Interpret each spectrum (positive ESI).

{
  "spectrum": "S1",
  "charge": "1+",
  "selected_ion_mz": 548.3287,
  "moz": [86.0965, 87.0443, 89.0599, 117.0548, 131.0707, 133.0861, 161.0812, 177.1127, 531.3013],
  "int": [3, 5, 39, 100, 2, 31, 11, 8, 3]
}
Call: Small ions: 161.0812 C7H13O4+, 133.0861 C6H13O3+, 117.0548 C5H9O3+, 89.0599 C4H9O2+, 87.0443 C4H7O2+. Commonly read as 133.0861 (polyethylene glycol unit), 89.0599 (polyethylene glycol unit), though other structures fit. No formula scored well. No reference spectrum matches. Observed at 4.9 min.

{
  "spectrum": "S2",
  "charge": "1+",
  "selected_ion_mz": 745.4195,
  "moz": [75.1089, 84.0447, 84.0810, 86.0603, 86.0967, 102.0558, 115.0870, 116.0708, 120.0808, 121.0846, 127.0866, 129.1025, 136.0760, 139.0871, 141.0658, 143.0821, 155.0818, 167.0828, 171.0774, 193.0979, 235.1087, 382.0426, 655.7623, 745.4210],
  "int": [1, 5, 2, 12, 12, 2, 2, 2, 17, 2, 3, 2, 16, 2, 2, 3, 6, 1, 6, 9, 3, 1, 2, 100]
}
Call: Small ions: 155.0818 C7H11N2O2+, 143.0821 C6H11N2O2+, 141.0658 C6H9N2O2+, 139.0871 C7H11N2O+, 136.0760 C8H10NO+, 129.1025 C6H13N2O+, 127.0866 C6H11N2O+, 120.0808 C8H10N+, 116.0708 C5H10NO2+, 115.0870 C5H11N2O+, 86.0967 C5H12N+, 86.0603 C4H8NO+, 84.0810 C5H10N+, 84.0447 C4H6NO+. Commonly read as 136.0760 (tyrosine immonium), 120.0808 (phenylalanine immonium), 86.0967 (leucine or isoleucine immonium), though other structures fit. No formula scored well. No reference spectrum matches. Observed at 5.0 min.

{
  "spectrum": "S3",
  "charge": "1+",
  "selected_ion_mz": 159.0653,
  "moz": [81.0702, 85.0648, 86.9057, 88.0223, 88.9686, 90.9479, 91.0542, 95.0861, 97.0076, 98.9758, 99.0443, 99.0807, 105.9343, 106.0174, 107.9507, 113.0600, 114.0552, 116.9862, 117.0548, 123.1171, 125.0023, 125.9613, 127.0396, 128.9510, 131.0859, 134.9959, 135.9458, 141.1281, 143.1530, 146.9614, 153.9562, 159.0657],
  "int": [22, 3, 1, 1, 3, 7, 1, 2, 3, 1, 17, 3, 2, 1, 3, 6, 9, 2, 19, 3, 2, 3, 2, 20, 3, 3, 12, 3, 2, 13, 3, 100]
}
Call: Small ions: 127.0396 C6H7O3+, 117.0548 C5H9O3+, 114.0552 C5H8NO2+, 113.0600 C6H9O2+, 99.0807 C6H11O+, 99.0443 C5H7O2+, 91.0542 C7H7+, 85.0648 C5H9O+, 81.0702 C6H9+. No formula scored well. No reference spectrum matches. Observed at 4.9 min.

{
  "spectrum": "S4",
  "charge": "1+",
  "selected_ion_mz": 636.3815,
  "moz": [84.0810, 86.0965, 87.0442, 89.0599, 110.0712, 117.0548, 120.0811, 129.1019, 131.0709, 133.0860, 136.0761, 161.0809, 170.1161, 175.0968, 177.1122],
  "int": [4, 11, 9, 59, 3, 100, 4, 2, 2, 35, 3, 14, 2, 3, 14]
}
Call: Small ions: 161.0809 C7H13O4+, 133.0860 C6H13O3+, 117.0548 C5H9O3+, 89.0599 C4H9O2+, 87.0442 C4H7O2+, 86.0965 C5H12N+. Commonly read as 133.0860 (polyethylene glycol unit), 89.0599 (polyethylene glycol unit), though other structures fit. No formula scored well. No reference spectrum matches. Observed at 5.2 min.

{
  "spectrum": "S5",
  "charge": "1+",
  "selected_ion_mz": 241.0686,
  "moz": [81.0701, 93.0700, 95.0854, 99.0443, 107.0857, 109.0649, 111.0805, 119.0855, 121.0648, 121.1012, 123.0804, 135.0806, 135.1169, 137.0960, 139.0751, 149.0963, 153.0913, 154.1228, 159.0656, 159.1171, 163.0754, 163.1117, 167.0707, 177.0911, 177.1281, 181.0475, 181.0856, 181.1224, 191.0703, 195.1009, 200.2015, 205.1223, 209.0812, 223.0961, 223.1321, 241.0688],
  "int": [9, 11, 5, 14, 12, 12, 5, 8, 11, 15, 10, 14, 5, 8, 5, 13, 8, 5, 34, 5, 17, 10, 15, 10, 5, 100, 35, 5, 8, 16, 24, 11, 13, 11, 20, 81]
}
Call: Small ions: 159.0656 C7H11O4+, 109.0649 C7H9O+, 99.0443 C5H7O2+, 81.0701 C6H9+. No formula scored well. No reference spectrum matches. Observed at 4.9 min.

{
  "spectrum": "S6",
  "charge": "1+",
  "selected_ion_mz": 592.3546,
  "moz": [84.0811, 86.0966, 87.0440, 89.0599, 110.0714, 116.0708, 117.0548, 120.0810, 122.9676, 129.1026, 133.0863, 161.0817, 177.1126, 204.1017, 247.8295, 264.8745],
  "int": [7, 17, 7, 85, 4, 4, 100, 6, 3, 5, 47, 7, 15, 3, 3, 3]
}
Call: Small ions: 133.0863 C6H13O3+, 129.1026 C6H13N2O+, 120.0810 C8H10N+, 117.0548 C5H9O3+, 89.0599 C4H9O2+, 87.0440 C4H7O2+, 86.0966 C5H12N+, 84.0811 C5H10N+. Commonly read as 133.0863 (polyethylene glycol unit), 89.0599 (polyethylene glycol unit), 86.0966 (leucine or isoleucine immonium), though other structures fit. No formula scored well. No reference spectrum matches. Observed at 5.1 min.

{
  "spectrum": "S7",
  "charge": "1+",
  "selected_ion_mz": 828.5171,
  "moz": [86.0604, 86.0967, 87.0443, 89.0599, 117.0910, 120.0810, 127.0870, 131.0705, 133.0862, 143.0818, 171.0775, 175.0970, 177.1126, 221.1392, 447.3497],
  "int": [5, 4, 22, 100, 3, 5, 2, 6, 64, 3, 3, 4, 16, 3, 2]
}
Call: Small ions: 133.0862 C6H13O3+, 131.0705 C6H11O3+, 120.0810 C8H10N+, 89.0599 C4H9O2+, 87.0443 C4H7O2+. Commonly read as 133.0862 (polyethylene glycol unit), 89.0599 (polyethylene glycol unit), though other structures fit. No formula scored well. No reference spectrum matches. Observed at 5.2 min.

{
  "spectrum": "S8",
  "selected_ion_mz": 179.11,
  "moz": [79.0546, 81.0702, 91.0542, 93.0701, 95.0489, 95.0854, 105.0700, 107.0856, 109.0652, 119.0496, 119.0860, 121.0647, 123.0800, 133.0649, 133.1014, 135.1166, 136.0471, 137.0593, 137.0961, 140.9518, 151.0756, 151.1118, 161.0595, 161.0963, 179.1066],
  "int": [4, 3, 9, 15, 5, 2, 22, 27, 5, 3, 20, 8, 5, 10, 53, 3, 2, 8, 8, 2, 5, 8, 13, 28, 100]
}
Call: No formula scored well. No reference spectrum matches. Observed at 4.9 min.

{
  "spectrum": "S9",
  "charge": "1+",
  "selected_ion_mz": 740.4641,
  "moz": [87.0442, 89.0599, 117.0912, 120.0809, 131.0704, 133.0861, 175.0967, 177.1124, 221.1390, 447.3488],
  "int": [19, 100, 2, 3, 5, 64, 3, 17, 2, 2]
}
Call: Small ions: 133.0861 C6H13O3+, 131.0704 C6H11O3+, 89.0599 C4H9O2+, 87.0442 C4H7O2+. Commonly read as 133.0861 (polyethylene glycol unit), 89.0599 (polyethylene glycol unit), though other structures fit. No formula scored well. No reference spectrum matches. Observed at 5.0 min.

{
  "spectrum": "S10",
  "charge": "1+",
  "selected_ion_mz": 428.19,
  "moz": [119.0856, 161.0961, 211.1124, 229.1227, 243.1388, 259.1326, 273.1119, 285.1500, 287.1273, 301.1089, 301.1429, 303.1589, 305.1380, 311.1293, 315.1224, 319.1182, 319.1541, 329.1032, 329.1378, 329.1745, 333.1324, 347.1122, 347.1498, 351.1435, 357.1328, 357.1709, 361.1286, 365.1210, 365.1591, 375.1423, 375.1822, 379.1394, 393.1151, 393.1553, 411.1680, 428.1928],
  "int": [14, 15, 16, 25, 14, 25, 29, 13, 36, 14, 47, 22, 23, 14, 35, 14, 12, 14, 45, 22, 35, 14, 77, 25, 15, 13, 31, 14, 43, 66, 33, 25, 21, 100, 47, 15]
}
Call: Small ions: 119.0856 C9H11+. No formula scored well. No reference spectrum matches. Observed at 5.2 min.

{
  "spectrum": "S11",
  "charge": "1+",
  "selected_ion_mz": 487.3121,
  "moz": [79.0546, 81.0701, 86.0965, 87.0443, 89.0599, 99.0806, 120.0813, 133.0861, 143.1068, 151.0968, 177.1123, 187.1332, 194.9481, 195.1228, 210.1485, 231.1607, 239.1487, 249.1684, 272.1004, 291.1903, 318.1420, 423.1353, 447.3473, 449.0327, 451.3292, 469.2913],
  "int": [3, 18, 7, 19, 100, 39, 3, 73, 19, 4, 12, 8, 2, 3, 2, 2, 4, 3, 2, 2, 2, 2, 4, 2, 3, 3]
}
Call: Small ions: 143.1068 C8H15O2+, 133.0861 C6H13O3+, 99.0806 C6H11O+, 89.0599 C4H9O2+, 87.0443 C4H7O2+, 86.0965 C5H12N+, 81.0701 C6H9+. Commonly read as 133.0861 (polyethylene glycol unit), 89.0599 (polyethylene glycol unit), though other structures fit. No formula scored well. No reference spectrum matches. Observed at 5.1 min.

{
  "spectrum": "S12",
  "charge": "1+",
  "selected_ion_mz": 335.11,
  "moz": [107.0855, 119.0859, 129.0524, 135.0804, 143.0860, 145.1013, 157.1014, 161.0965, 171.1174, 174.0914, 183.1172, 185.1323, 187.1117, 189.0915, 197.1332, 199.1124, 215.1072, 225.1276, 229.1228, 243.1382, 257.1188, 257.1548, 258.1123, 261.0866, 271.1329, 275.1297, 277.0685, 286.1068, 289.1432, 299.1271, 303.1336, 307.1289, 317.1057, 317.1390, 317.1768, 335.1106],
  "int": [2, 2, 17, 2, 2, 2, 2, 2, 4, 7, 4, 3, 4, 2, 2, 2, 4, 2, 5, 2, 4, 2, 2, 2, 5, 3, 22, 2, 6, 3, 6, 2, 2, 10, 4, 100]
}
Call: Small ions: 171.1174 C13H15+, 157.1014 C12H13+, 145.1013 C11H13+, 143.0860 C11H11+, 135.0804 C9H11O+, 119.0859 C9H11+, 107.0855 C8H11+. No formula scored well. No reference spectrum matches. Observed at 5.2 min.

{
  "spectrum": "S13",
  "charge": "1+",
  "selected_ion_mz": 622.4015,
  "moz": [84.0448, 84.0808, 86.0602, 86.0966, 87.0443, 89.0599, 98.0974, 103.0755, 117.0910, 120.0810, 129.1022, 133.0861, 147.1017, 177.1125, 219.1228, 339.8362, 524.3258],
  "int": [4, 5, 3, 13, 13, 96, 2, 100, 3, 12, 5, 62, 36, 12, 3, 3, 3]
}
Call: Small ions: 147.1017 C7H15O3+, 133.0861 C6H13O3+, 120.0810 C8H10N+, 103.0755 C5H11O2+, 89.0599 C4H9O2+, 87.0443 C4H7O2+, 86.0966 C5H12N+. Commonly read as 133.0861 (polyethylene glycol unit), 89.0599 (polyethylene glycol unit), though other structures fit. No formula scored well. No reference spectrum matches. Observed at 5.1 min.

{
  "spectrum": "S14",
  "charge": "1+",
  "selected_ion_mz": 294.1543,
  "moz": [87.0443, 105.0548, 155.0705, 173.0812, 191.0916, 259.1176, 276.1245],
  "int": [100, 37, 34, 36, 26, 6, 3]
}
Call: Small ions: 173.0812 C8H13O4+, 105.0548 C4H9O3+, 87.0443 C4H7O2+. No formula scored well. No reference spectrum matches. Observed at 5.0 min.

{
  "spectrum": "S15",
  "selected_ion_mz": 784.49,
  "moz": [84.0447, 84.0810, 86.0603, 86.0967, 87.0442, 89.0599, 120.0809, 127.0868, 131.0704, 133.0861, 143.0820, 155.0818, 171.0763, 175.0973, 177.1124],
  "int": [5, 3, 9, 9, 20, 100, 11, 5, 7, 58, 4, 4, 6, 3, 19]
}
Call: Small ions: 171.0763 C7H11N2O3+, 133.0861 C6H13O3+, 131.0704 C6H11O3+, 120.0809 C8H10N+, 89.0599 C4H9O2+, 87.0442 C4H7O2+, 86.0967 C5H12N+, 86.0603 C4H8NO+. Commonly read as 133.0861 (polyethylene glycol unit), 89.0599 (polyethylene glycol unit), though other structures fit. No formula scored well. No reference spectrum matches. Observed at 5.1 min.

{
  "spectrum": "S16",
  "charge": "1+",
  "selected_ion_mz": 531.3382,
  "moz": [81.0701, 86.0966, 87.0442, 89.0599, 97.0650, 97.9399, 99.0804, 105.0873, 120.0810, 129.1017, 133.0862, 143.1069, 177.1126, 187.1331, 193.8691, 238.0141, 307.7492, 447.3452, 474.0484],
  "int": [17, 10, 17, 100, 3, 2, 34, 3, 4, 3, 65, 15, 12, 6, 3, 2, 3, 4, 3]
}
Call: Small ions: 143.1069 C8H15O2+, 133.0862 C6H13O3+, 99.0804 C6H11O+, 89.0599 C4H9O2+, 87.0442 C4H7O2+, 86.0966 C5H12N+, 81.0701 C6H9+. Commonly read as 133.0862 (polyethylene glycol unit), 89.0599 (polyethylene glycol unit), though other structures fit. No formula scored well. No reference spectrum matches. Observed at 5.2 min.

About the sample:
Source given for the study: environmental samples
MS platform: Q Exactive
Study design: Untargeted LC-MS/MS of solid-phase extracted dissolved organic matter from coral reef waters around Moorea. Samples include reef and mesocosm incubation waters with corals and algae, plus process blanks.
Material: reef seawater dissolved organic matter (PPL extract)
Setting: coral reef, Moorea
Extract: solid-phase extraction (PPL)
Data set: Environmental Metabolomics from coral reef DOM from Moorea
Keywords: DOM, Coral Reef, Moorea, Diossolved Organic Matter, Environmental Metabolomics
